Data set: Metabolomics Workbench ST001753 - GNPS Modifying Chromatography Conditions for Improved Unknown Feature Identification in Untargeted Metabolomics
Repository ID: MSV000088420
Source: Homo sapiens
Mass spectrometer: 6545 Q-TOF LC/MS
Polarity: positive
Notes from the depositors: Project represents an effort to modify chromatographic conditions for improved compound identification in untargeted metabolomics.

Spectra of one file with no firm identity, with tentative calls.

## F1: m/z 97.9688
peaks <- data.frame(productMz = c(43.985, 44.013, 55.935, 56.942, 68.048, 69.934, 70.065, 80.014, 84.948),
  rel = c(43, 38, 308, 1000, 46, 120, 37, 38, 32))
Reads as inorganic or metal-containing ion. (p = 0.80)

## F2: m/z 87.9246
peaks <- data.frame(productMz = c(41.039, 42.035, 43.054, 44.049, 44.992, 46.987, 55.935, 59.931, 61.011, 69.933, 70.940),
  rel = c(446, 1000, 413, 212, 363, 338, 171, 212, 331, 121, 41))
Unassigned.

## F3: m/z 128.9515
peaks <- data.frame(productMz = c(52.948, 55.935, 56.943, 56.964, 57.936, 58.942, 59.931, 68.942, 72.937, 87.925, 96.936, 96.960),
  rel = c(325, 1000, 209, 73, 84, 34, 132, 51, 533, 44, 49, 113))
Reads as inorganic or metal-containing ion. (p = 0.80)
